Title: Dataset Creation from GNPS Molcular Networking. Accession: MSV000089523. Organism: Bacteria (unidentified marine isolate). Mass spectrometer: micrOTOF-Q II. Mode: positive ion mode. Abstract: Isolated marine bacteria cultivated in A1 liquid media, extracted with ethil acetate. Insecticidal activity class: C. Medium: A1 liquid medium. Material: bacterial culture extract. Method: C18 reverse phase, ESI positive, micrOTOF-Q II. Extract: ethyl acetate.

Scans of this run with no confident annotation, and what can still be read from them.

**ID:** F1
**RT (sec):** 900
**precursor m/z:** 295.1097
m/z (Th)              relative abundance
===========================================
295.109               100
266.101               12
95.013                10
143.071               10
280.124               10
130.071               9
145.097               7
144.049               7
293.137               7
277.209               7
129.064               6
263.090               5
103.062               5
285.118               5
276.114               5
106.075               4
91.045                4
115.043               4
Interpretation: Neutral losses: C6H12O6 to 115.043.

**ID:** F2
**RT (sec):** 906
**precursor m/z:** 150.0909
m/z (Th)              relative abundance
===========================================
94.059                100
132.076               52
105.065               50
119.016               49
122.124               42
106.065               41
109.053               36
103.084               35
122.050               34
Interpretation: C9H12NO+; most likely C9H11NO as [M+H]+. No structure assigned. Some main peaks are unassigned, so the spectrum may be mixed.

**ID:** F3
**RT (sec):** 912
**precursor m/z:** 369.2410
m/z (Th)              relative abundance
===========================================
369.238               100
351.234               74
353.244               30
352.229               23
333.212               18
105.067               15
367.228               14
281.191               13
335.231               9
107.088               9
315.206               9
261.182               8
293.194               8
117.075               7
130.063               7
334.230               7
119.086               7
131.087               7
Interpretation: Ion formula C24H33O3+; adduct and structure open. This ion alone may not settle the call.

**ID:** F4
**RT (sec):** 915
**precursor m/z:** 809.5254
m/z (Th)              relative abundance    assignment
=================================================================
371.257               100                   C24H35O3+
387.250               82                    C24H35O4+
369.247               62                    C17H37O8+
370.245               60
351.232               54
388.252               54
406.258               44
353.240               43
389.262               33
407.130               27
405.255               26                    C31H33+
413.209               21                    C28H29O3+
422.295               16
406.146               15
333.231               13
372.273               13
407.287               13
354.247               13
Interpretation: Tentative composition C48H73O10+. This scan alone may not settle the call.

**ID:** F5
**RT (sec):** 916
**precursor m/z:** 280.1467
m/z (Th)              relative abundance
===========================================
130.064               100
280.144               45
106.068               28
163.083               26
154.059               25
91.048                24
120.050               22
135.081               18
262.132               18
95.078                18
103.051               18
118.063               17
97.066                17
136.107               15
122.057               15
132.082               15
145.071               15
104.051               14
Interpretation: Small ions: 97.066 C6H9O+.

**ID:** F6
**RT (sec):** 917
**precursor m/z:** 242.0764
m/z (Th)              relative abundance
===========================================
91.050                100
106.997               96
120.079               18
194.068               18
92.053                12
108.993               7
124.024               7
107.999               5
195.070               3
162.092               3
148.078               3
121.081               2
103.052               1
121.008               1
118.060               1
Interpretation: Formula candidates: C9H12N3O5+ 0.71. If right, neutral C9H11N3O5, [M+H]+. If C9H12N3O5+: assigned ions: 124.024 C2H6NO5+, 120.079 C8H10N+, 106.997 C2H3O5+, 91.050 C2H7N2O2+.

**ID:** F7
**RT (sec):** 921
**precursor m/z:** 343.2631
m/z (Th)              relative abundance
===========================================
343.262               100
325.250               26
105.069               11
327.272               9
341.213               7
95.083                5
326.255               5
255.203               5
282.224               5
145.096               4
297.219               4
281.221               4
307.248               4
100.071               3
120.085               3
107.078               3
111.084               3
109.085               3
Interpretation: Neutral losses: H2O to 325.250, C2H6O to 297.219.

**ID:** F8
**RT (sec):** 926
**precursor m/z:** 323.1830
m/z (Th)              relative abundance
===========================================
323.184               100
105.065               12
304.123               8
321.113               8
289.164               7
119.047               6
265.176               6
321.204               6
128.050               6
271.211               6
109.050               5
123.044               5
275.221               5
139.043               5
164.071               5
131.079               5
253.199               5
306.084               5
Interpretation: Small ions: 131.079 C5H11N2O2+.

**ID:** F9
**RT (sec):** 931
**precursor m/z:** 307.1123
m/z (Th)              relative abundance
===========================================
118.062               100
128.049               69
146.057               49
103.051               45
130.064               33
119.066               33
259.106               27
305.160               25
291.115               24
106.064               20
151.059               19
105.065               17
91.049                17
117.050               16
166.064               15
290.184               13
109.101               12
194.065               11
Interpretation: Neutral losses: CH4S to 259.106. Small ions: 109.101 C8H13+.

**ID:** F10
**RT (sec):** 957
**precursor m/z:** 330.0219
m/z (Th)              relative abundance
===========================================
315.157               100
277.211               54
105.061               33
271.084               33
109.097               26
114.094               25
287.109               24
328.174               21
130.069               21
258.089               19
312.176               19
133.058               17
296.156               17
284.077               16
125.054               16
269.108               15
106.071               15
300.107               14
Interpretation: No annotation.

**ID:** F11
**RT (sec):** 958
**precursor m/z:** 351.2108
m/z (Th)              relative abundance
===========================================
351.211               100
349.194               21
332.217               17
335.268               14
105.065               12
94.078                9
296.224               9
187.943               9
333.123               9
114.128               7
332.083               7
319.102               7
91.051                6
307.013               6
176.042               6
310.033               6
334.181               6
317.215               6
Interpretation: Neutral losses: NH3 to 334.181. Small ions: 114.128 C7H16N+.

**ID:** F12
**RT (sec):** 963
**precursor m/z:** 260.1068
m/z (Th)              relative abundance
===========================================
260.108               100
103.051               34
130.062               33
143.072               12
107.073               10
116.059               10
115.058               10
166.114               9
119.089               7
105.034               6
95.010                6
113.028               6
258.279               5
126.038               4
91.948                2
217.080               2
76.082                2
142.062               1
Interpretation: Neutral losses: C2H8NO4P to 119.089. Formula candidates: C10H18N3O3S+ 0.20.

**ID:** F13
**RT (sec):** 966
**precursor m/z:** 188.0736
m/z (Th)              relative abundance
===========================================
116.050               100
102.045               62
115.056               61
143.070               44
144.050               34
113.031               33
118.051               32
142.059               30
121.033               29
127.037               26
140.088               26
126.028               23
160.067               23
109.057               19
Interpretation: Formula candidates: C8H14NO2S+ 0.09.

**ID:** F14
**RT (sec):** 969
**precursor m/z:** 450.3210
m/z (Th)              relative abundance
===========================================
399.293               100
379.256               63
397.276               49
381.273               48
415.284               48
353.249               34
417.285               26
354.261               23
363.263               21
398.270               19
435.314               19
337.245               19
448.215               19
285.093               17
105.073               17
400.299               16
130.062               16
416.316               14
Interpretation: Tentative composition C26H44NO5+.

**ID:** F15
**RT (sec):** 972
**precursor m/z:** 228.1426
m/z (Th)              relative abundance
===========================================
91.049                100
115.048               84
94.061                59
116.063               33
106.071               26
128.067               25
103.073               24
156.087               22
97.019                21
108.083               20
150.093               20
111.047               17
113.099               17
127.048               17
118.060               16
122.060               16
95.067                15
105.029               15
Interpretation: Neutral losses: C6H6 to 150.093. Small ions: 115.048 C4H7N2O2+.

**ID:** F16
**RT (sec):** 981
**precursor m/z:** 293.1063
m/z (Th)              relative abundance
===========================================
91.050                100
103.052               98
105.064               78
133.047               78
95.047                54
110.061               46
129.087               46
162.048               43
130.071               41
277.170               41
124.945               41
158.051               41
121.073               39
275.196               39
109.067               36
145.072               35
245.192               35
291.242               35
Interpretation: Small ions: 110.061 C6H8NO+, 105.064 C3H9N2O2+.

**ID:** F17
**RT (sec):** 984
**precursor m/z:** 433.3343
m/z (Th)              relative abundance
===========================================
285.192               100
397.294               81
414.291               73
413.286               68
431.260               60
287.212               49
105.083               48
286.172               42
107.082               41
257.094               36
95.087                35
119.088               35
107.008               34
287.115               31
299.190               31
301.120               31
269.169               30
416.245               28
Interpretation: Small ions: 95.087 C7H11+.

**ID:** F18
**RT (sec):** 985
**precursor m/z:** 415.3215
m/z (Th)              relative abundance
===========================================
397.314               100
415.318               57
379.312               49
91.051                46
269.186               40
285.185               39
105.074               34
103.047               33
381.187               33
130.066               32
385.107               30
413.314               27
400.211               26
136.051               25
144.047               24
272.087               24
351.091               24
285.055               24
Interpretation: Tentative composition C27H43O3+. This scan alone may not settle the call. Some main peaks are unassigned, so the spectrum may be mixed.

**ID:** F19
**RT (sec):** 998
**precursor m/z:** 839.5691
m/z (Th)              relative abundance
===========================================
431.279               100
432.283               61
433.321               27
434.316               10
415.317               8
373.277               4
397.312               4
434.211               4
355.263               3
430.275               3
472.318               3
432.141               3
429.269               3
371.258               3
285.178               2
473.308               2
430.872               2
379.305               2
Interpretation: Tentative composition C48H80NaO10+. This ion alone may not settle the call.

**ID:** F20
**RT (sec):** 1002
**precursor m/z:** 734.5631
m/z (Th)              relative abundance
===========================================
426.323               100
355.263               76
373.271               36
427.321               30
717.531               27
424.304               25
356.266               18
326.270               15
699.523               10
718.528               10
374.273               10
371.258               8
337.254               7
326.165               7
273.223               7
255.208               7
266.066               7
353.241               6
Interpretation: Neutral losses: NH3 to 717.531, H2O + NH3 to 699.523. Formula candidates: C40H81NO8P+ 0.10.

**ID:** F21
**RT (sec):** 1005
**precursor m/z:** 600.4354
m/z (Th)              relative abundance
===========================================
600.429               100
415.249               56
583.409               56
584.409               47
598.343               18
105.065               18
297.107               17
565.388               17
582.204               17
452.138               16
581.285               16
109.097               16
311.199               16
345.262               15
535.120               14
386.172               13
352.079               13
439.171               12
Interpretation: Neutral losses: NH3 to 583.409. Formula candidates: C35H58N3O5+ 0.14.

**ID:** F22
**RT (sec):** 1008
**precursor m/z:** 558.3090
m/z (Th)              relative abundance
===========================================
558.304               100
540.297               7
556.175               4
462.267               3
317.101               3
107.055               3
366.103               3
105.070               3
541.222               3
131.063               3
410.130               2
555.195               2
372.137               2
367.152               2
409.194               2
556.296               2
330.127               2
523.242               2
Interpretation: Neutral losses: H2O to 540.297.

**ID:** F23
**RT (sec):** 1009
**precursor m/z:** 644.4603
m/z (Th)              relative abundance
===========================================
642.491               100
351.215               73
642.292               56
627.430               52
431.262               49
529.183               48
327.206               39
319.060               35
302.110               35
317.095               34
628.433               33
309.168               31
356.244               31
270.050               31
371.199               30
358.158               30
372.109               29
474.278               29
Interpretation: Neutral losses: NH3 to 627.430.

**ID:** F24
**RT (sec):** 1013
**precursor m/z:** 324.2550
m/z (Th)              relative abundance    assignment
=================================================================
271.206               100                   C19H27O+ (loss of 2 H2O + NH3)
289.217               46                    C19H29O2+ (loss of H2O + NH3)
272.211               20
105.067               15
290.215               12
119.085               10                    C9H11+
145.102               8
107.085               8                     C8H11+
95.078                7
91.050                5
103.049               4
111.075               4
128.056               4
147.114               3
253.187               3
264.120               3
130.037               3
271.073               3
Interpretation: Tentative composition C19H34NO3+.

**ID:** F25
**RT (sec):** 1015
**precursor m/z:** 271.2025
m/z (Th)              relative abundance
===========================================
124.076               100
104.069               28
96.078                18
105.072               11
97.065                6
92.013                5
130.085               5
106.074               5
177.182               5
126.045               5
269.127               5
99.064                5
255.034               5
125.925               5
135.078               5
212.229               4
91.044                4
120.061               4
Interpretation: Small ions: 104.069 C4H10NO2+. Formula candidates: C14H27N2O3+ 0.23.
